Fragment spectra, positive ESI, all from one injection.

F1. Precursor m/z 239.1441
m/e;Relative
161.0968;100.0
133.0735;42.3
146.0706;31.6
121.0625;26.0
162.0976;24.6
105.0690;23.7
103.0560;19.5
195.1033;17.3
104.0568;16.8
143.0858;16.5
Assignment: Tentative composition C17H19O+. This scan alone may not settle the call. Some main peaks are unassigned, so the spectrum may be mixed. Elutes at 6.8 min.

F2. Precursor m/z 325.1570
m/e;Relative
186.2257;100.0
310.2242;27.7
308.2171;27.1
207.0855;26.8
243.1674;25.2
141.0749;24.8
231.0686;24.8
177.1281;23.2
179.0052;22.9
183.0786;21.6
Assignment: Tentative composition C22H22NaO+. This ion alone may not settle the call. Some main peaks are unassigned, so the spectrum may be mixed. Elutes at 6.9 min.

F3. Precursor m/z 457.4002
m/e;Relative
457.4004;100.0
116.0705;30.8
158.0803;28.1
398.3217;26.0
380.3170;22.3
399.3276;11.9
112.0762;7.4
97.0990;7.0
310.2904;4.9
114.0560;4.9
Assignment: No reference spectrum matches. Formula: undetermined. Small ions: 116.0705 C5H10NO2+, 114.0560 C5H8NO2+. Elutes at 6.0 min.

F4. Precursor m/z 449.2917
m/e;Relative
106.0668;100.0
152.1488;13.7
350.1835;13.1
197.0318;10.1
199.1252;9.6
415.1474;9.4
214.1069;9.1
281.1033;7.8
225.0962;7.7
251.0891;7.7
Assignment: Tentative composition C27H37N4O2+. Some main peaks are unassigned, so the spectrum may be mixed. Elutes at 5.8 min.

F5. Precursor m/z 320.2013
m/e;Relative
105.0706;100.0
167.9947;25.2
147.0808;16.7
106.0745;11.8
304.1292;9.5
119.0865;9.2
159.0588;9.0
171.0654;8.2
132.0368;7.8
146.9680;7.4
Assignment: Tentative composition C22H26NO+. This scan alone may not settle the call. Confidence 0.81. Elutes at 6.8 min.
Annotated peaks: 147.0808: C10H11O+; 119.0865: C9H11+; 105.0706: C8H9+

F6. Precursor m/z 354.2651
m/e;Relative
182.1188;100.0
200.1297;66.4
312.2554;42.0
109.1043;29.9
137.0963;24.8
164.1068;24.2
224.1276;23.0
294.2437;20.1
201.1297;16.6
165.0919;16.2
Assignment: Ion C20H36NO4+, likely [M+H]+ of C20H35NO4; structure open. Confidence 0.77. Elutes at 6.1 min.
Annotated peaks: 312.2554: C18H34NO3+; 294.2437: C18H32NO2+; 224.1276: C12H18NO3+; 200.1297: C10H18NO3+; 182.1188: C10H16NO2+; 165.0919: C10H13O2+; 164.1068: C10H14NO+; 137.0963: C9H13O+

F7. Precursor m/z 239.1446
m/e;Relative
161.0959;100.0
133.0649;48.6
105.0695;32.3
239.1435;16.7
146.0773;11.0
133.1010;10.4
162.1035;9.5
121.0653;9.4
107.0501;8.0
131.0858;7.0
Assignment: Ion C17H19O+, likely [M+H]+ of C17H18O; structure open. Confidence 0.77. Elutes at 6.8 min.
Annotated peaks: 239.1435: precursor; 161.0959: C11H13O+; 133.1010: C10H13+; 133.0649: C9H9O+; 131.0858: C10H11+; 121.0653: C8H9O+; 107.0501: C7H7O+; 105.0695: C8H9+

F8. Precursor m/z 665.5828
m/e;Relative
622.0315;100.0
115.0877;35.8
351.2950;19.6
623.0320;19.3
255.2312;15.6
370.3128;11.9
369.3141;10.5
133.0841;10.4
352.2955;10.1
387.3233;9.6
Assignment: Tentative composition C40H77N2O5+. This spectrum alone may not be enough to confirm it. Some main peaks are unassigned, so the spectrum may be mixed. Elutes at 6.4 min.

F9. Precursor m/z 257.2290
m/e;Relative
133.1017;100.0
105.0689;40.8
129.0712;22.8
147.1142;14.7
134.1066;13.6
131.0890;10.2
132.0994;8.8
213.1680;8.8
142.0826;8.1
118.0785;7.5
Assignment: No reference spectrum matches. Candidate ion formulas, none certain: C16H33S+ (score 0.69, explains 53%). The first would be C16H32S as [M+H]+. If C16H33S+: assigned ions: 213.1680 C13H25S+, 131.0890 C7H15S+. Elutes at 6.9 min.

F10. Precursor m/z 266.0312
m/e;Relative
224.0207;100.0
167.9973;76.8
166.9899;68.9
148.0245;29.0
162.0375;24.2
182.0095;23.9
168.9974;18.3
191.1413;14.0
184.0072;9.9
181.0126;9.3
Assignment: Tentative composition C12H12NO2S2+. This scan alone may not settle the call. Elutes at 5.7 min.

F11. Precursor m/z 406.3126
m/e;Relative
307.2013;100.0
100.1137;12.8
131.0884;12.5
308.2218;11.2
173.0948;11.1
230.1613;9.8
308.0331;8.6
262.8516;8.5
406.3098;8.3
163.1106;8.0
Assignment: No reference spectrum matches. Candidate ion formulas, none certain: C21H44NO6+ (score 0.15, explains 43%). Elutes at 6.0 min.

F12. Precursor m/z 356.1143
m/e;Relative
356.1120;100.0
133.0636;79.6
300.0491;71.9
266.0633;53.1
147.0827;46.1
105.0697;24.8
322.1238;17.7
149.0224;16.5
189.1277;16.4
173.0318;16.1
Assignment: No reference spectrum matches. Formula: undetermined. Small ions: 105.0697 C8H9+. Elutes at 7.0 min.

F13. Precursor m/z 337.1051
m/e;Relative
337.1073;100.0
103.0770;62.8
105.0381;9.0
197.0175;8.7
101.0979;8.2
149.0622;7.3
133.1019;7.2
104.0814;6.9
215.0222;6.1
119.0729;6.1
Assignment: Ion formula C18H18NaO5+; adduct and structure open. This scan alone may not settle the call. Elutes at 5.6 min.

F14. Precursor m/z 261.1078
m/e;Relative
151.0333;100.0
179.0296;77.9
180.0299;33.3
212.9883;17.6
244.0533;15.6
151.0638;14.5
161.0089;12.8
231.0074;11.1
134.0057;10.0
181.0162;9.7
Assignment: Tentative composition C14H17N2OS+. This scan alone may not settle the call. Some main peaks are unassigned, so the spectrum may be mixed. Elutes at 6.1 min.

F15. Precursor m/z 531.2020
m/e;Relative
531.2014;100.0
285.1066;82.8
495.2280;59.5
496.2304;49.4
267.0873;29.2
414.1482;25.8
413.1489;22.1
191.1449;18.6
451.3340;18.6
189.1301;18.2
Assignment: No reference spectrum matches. Formula: undetermined. Losses from the precursor: HCl to 495.2280. Elutes at 6.4 min.

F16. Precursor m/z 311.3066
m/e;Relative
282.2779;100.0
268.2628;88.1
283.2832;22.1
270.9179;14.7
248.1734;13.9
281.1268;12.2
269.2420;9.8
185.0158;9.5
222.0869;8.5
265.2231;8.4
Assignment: Ion C19H39N2O+, likely [M+H]+ of C19H38N2O; structure open. This scan alone may not settle the call. Confidence 0.76. Elutes at 5.7 min.
Annotated peaks: 282.2779: C18H36NO+; 268.2628: C17H34NO+

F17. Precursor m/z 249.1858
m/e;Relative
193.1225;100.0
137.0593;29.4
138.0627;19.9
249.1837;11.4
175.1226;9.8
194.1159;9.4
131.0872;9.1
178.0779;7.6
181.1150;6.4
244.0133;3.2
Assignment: Tentative composition C16H25O2+. This scan alone may not settle the call. Confidence 0.80. Elutes at 6.1 min.
Annotated peaks: 249.1837: precursor; 193.1225: C12H17O2+; 137.0593: C8H9O2+

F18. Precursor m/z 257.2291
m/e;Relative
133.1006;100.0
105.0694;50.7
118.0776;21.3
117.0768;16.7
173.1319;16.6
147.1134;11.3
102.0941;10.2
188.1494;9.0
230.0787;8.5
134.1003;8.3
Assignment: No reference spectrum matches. Candidate ion formulas, none certain: C16H33S+ (score 0.41, explains 37%). Elutes at 7.0 min.

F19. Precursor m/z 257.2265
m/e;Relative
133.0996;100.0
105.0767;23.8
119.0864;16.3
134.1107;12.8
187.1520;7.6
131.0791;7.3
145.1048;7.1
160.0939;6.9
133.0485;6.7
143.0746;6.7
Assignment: Tentative composition C19H29+. May be an in-source fragment. Some main peaks are unassigned, so the spectrum may be mixed. Elutes at 7.0 min.

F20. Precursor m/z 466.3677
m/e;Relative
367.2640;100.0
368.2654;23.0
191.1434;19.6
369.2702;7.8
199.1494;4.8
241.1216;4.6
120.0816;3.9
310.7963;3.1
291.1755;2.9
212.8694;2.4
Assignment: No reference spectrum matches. Candidate ion formulas, none certain: C31H48NO2+ (score 0.52, explains 58%). If C31H48NO2+: main product ions: 367.2640 C25H35O2+, 241.1216 C16H17O2+, 199.1494 C15H19+, 191.1434 C13H19O+. Elutes at 5.9 min.

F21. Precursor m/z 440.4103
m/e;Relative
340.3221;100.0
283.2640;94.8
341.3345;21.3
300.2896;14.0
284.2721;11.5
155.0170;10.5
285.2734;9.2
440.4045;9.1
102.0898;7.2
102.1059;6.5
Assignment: Tentative composition C27H54NO3+. Confidence 0.57. Elutes at 6.8 min.
Annotated peaks: 440.4045: precursor; 340.3221: C21H42NO2+; 300.2896: C18H38NO2+; 283.2640: C18H35O2+

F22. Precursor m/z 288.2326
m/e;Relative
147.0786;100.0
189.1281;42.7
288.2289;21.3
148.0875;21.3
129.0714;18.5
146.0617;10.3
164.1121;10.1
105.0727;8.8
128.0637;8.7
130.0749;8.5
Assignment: Tentative composition C19H30NO+. This scan alone may not settle the call. Some main peaks are unassigned, so the spectrum may be mixed. Elutes at 6.2 min.

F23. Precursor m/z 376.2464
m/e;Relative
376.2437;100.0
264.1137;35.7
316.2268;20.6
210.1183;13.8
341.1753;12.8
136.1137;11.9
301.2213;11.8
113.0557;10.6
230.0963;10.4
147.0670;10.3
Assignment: Tentative composition C20H35NNaO4+. This scan alone may not settle the call. Elutes at 6.9 min.

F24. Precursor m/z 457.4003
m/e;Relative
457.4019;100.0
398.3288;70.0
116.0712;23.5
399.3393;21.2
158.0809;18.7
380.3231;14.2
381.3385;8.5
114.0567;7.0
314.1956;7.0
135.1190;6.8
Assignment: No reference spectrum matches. Formula: undetermined. Losses from the precursor: C3H9N to 398.3288. Small ions: 116.0712 C5H10NO2+. Elutes at 6.0 min.

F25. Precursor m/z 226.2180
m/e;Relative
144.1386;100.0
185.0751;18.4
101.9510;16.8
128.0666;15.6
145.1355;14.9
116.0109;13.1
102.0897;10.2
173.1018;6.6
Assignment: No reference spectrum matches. Candidate ion formulas, none certain: C14H28NO+ (score 0.14, explains 28%). Elutes at 5.8 min.

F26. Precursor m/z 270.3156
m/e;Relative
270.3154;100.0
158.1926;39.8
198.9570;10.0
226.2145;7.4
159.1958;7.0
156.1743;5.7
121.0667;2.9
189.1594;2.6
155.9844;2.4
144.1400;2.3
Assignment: Ion formula C18H40N+; adduct and structure open. This scan alone may not settle the call. Elutes at 5.8 min.

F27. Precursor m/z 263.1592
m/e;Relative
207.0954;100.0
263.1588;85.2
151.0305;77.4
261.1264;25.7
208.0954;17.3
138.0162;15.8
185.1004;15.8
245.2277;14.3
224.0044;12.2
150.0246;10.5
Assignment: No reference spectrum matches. Formula: undetermined. Losses from the precursor: C4H8 to 207.0954. Elutes at 6.4 min.

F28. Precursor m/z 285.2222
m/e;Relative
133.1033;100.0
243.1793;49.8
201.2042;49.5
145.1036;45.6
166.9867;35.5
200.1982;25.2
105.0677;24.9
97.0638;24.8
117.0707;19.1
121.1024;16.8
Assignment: Tentative composition C20H29O+. This scan alone may not settle the call. Some main peaks are unassigned, so the spectrum may be mixed. Elutes at 7.1 min.

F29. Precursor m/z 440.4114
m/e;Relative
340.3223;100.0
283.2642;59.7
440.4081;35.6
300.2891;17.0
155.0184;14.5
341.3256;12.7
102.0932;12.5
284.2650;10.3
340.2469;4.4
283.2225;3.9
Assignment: Ion C27H54NO3+, likely [M+H]+ of C27H53NO3; structure open. This scan alone may not settle the call. Confidence 0.87. Elutes at 6.7 min.
Structure candidates for C27H53NO3 [M+H]+, most likely first: CCCCCCCCCCCCCCCC(=O)OCCN1C(C)(C)CC(O)CC1(C)C (in silico) (16%); none of these (84%)
Annotated peaks: 440.4081: precursor; 340.3223: C21H42NO2+; 300.2891: C18H38NO2+; 283.2642: C18H35O2+

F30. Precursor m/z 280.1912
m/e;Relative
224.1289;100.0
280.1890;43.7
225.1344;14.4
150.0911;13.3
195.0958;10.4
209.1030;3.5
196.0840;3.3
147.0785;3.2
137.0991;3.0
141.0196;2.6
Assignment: Tentative composition C16H26NO3+. This scan alone may not settle the call. Confidence 0.90. Elutes at 6.0 min.
Structure candidates for C16H25NO3 [M+H]+, most likely first: Axomadol, COc1cccc(C2(O)CC(O)CCC2CN(C)C)c1 (11%); none of these (89%)
Annotated peaks: 280.1890: precursor; 224.1289: C12H18NO3+; 150.0911: C9H12NO+

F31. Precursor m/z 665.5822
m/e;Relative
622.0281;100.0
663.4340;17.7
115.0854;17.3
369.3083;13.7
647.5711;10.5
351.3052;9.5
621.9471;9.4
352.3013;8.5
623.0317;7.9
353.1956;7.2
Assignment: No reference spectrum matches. Formula: undetermined. Losses from the precursor: H2O to 647.5711. Small ions: 115.0854 C5H11N2O+. Elutes at 6.4 min.

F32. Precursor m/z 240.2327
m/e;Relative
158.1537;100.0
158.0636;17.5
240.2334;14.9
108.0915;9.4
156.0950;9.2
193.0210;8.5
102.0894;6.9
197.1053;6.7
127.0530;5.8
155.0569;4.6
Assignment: Ion C15H30NO+, likely [M+H]+ of C15H29NO; structure open. This scan alone may not settle the call. Confidence 0.82. Elutes at 6.2 min.
Annotated peaks: 240.2334: precursor; 158.1537: C9H20NO+

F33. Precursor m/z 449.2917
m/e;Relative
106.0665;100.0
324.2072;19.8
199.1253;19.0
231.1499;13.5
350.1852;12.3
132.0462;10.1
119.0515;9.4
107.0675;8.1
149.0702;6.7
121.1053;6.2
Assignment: Tentative composition C27H37N4O2+. Elutes at 5.7 min.

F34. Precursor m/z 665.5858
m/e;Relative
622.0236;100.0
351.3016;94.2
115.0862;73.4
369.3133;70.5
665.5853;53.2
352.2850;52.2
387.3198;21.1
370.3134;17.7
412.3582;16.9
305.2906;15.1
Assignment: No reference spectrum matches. Formula: undetermined. Small ions: 115.0862 C5H11N2O+. Elutes at 7.1 min.

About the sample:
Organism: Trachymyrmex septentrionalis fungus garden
Mass spectrometer: maXis
Method: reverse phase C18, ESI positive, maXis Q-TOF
Extract: dichloromethane-methanol 2:1
Latitude and longitude as deposited: 34.68 N, 78.60 W
Material: fungus garden
Dataset: IIN - Fungus-growing T. septentrionalis Gardens Extracts LC-MS/MS
